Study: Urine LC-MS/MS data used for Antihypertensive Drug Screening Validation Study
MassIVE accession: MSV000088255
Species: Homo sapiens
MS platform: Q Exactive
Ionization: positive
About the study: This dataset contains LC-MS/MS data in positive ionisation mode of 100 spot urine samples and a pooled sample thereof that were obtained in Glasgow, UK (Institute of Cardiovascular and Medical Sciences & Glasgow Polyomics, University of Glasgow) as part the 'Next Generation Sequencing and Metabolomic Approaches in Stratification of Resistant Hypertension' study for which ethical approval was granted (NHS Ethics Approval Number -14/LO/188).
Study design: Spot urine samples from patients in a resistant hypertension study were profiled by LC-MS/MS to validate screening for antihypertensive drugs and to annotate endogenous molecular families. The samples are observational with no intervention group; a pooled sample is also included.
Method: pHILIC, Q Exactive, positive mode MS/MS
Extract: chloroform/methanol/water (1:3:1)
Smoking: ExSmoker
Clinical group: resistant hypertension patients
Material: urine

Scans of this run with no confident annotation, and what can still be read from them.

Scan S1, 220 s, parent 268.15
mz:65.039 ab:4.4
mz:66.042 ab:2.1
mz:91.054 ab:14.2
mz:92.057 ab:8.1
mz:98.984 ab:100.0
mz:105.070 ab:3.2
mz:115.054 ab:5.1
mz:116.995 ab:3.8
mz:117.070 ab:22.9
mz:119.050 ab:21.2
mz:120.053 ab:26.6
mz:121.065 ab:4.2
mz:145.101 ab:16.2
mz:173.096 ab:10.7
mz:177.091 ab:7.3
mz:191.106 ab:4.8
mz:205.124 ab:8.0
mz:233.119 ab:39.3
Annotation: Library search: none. No formula scored well. Small ions: 117.070 C9H9+, 91.054 C7H7+.

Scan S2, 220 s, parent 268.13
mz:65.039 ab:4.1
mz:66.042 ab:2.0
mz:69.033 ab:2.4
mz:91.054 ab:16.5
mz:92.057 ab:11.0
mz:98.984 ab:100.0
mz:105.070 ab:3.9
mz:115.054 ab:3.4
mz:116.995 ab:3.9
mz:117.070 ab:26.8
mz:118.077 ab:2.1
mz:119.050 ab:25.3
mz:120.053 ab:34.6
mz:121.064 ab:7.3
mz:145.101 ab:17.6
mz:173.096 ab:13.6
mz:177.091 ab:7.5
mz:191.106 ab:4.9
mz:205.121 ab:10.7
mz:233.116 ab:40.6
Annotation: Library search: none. No formula scored well. Small ions: 145.101 C11H13+, 117.070 C9H9+, 91.054 C7H7+. Commonly read as 91.054 (benzyl or tropylium), though other structures fit.

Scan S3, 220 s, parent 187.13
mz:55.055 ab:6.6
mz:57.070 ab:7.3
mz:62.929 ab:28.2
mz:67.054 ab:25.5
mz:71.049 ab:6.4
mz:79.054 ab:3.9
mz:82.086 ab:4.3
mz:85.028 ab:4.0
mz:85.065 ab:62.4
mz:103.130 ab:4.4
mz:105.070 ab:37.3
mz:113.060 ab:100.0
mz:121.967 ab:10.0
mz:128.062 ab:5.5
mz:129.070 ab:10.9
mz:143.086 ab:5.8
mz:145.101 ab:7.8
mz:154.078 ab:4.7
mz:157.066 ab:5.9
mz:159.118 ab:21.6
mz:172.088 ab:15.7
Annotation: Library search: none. No formula scored well. Small ions: 113.060 C6H9O2+.

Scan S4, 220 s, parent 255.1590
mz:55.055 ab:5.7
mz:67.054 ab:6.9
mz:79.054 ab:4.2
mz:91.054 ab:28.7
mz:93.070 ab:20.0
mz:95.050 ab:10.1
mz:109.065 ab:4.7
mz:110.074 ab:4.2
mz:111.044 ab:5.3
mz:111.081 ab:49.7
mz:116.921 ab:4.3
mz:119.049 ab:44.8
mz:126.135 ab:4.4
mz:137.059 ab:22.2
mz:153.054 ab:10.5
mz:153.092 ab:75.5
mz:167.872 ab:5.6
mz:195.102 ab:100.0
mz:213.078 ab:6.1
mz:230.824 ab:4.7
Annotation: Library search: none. No formula scored well. Small ions: 153.054 C8H9O3+, 111.081 C7H11O+, 111.044 C6H7O2+, 95.050 C6H7O+, 93.070 C7H9+, 91.054 C7H7+, 67.054 C5H7+, 55.055 C4H7+. Commonly read as 91.054 (benzyl or tropylium), though other structures fit.

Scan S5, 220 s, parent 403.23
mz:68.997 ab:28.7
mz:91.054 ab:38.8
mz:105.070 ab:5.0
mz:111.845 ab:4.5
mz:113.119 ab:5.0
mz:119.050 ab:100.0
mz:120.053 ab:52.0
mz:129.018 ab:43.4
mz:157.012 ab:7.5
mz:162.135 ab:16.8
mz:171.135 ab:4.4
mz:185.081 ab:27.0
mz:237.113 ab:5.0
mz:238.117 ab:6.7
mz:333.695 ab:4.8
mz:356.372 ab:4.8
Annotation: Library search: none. No formula scored well. Small ions: 129.018 C5H5O4+, 105.070 C8H9+, 91.054 C7H7+. Commonly read as 91.054 (benzyl or tropylium), though other structures fit.

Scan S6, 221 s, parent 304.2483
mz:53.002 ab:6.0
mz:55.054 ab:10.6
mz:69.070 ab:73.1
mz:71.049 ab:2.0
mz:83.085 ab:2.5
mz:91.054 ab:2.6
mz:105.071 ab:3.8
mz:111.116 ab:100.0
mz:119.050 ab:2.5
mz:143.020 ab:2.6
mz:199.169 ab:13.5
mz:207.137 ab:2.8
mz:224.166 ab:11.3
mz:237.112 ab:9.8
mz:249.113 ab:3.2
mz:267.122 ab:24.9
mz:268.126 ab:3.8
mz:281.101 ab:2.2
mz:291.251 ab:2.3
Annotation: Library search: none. No formula scored well. Small ions: 111.116 C8H15+, 69.070 C5H9+, 55.054 C4H7+.

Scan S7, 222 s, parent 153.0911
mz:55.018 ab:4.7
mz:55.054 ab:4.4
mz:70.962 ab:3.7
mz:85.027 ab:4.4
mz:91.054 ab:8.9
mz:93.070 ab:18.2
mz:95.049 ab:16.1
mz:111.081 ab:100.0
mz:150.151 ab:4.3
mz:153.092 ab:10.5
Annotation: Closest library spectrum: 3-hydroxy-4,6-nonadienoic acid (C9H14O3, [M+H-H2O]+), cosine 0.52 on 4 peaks; too weak to name it. No formula scored well. Small ions: 111.081 C7H11O+, 93.070 C7H9+, 91.054 C7H7+.

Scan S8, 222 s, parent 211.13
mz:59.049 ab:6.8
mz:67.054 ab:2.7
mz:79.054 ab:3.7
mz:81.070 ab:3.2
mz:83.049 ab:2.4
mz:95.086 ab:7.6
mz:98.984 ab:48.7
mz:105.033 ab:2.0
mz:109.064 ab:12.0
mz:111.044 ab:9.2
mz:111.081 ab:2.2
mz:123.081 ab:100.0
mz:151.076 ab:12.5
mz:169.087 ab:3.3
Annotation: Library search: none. No formula scored well. Small ions: 59.049 C3H7O+.

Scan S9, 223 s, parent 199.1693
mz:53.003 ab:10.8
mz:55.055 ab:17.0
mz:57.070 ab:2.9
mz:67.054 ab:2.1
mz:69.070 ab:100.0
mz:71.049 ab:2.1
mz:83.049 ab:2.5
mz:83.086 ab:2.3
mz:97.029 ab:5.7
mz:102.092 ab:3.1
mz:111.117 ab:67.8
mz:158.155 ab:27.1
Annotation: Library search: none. No formula scored well. Small ions: 69.070 C5H9+, 55.055 C4H7+.

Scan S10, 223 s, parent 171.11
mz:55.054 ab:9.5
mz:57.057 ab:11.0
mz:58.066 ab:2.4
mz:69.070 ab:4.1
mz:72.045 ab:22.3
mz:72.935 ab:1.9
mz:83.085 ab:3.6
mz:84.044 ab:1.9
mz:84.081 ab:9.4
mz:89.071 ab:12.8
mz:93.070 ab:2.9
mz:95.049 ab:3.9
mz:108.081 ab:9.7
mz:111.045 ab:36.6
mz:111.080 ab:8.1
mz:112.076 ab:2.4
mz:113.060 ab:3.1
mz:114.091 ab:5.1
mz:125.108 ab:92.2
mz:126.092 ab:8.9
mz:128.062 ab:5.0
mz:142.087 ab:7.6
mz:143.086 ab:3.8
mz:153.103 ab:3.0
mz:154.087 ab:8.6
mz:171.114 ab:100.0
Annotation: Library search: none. No formula scored well. Small ions: 89.071 C3H9N2O+.

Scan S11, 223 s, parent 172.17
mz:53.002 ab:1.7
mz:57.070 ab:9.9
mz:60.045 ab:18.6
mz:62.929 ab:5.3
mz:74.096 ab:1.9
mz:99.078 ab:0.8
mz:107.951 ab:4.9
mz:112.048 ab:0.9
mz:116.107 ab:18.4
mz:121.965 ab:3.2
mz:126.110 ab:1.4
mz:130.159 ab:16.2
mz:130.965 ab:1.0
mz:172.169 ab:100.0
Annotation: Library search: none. No formula scored well. Small ions: 130.159 C8H20N+, 116.107 C6H14NO+, 74.096 C4H12N+, 60.045 C2H6NO+, 57.070 C4H9+.

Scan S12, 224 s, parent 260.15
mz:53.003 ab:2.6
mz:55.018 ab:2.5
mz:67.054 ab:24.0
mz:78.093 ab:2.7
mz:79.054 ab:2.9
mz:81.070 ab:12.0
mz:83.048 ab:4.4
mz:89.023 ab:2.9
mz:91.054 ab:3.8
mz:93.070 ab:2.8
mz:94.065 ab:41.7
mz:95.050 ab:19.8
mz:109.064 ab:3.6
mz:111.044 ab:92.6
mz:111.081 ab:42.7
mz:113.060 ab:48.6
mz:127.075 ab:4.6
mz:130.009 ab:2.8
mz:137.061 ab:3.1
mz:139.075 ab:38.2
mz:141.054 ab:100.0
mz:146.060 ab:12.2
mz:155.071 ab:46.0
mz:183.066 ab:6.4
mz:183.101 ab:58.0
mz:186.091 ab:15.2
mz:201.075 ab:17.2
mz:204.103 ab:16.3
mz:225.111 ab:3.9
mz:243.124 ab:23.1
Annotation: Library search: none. No formula scored well. Small ions: 155.071 C8H11O3+, 141.054 C7H9O3+, 113.060 C6H9O2+, 111.081 C7H11O+, 111.044 C6H7O2+, 94.065 C6H8N+, 81.070 C6H9+, 67.054 C5H7+.

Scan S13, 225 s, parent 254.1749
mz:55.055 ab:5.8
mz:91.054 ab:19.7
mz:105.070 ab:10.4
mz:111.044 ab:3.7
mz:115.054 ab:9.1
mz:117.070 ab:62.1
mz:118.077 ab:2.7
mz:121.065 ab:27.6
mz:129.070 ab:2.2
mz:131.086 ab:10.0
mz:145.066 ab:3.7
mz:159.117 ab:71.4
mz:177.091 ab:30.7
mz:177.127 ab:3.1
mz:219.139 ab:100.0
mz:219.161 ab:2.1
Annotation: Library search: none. No formula scored well. Small ions: 121.065 C8H9O+, 105.070 C8H9+, 91.054 C7H7+, 55.055 C4H7+. Commonly read as 91.054 (benzyl or tropylium), though other structures fit.

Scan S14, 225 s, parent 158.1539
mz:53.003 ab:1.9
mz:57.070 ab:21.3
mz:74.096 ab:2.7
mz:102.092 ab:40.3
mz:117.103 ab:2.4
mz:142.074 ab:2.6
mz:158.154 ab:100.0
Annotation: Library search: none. No formula scored well. Small ions: 74.096 C4H12N+, 57.070 C4H9+.

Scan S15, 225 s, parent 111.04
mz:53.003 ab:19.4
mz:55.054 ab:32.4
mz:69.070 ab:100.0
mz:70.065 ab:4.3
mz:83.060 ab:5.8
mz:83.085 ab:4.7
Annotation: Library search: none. No formula scored well. Small ions: 55.054 C4H7+.

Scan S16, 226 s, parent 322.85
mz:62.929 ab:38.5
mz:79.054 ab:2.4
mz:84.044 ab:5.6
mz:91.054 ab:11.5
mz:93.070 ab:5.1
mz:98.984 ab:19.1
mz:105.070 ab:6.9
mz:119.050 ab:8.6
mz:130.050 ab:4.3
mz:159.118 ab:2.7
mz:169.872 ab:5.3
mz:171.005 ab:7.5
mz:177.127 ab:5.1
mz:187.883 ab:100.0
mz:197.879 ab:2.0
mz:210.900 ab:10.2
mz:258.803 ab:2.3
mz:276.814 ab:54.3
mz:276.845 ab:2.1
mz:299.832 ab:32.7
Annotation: Reads as inorganic or metal-containing ion.
